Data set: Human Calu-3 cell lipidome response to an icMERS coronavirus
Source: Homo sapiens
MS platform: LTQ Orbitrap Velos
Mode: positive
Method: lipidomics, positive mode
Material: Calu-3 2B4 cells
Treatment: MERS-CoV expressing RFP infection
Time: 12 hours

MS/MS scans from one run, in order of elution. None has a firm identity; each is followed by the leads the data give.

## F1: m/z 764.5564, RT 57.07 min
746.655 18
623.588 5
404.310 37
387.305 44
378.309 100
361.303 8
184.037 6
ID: The ion is C44H79NO7P+. This scan alone may not settle the call. Some main peaks are unassigned, so the spectrum may be mixed.

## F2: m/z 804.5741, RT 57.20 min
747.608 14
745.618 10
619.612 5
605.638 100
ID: The ion is C43H83NO10P+. This scan alone may not settle the call.

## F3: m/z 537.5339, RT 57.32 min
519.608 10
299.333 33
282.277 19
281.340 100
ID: Best ion formula, uncertain: C34H69N2O2+. This scan alone may not settle the call. Some main peaks are unassigned, so the spectrum may be mixed.

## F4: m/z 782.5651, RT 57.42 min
627.534 8
599.501 14
577.519 12
341.305 10 C21H41O3+
184.073 100
146.982 25 C2H5NaO4P+
ID: Best ion formula, uncertain: C42H82NNaO8P+.

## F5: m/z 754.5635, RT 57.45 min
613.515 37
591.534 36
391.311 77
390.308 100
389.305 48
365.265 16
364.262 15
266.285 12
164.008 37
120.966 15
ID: No confident formula. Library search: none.

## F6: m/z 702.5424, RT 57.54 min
684.629 14
390.327 22
364.301 100 C26H38N+
339.341 27
ID: Best ion formula, uncertain: C39H77NO7P+.

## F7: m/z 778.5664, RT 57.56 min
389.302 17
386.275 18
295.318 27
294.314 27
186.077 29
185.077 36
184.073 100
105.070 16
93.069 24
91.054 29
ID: Fragments with one fitting formula: 105.070 C8H9+, 93.069 C7H9+, 91.054 C7H7+. Commonly read as 91.054 (benzyl or tropylium), though other structures fit. No confident formula. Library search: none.

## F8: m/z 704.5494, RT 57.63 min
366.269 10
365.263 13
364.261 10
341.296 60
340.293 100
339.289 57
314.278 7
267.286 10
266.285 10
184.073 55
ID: Best ion formula, uncertain: C39H77NO7P+. What was isolated is the M+2 isotope of that ion.

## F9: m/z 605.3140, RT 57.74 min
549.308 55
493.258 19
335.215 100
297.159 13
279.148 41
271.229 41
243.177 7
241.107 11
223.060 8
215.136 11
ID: The ion is C33H51O6P2+. This scan alone may not settle the call.

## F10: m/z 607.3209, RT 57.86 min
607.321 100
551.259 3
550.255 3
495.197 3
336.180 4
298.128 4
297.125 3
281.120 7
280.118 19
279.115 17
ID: Best ion formula, uncertain: C33H51O6P2+. What was isolated is the M+2 isotope of that ion.

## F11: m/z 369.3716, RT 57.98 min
369.372 100 C24H49O2+ (precursor)
149.132 40 C11H17+
139.112 41 C9H15O+
135.117 47 C10H15+
125.096 34 C8H13O+
121.101 40 C9H13+
117.091 44 C6H13O2+
103.075 92 C5H11O2+
97.101 53 C7H13+
95.085 44 C7H11+
ID: Best ion formula, uncertain: C24H49O2+. Likely class: Fatty Acyls.

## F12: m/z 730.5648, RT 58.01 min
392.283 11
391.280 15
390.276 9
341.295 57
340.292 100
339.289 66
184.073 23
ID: Best ion formula, uncertain: C41H79NO7P+. What was isolated is the M+2 isotope of that ion.

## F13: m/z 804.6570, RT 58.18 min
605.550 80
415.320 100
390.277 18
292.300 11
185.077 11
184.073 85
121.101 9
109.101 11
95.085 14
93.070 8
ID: Fragments with one fitting formula: 121.101 C9H13+, 109.101 C8H13+, 95.085 C7H11+, 93.070 C7H9+. No confident formula. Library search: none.

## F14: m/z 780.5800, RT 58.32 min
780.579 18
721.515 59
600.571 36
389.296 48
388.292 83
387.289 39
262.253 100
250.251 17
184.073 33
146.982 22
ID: Best ion formula, uncertain: C45H81NO7P+. Likely class: Glycerophospholipids. What was isolated is the M+2 isotope of that ion.

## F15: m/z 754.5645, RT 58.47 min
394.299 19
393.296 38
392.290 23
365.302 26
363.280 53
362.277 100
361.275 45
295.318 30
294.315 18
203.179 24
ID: No confident formula. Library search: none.
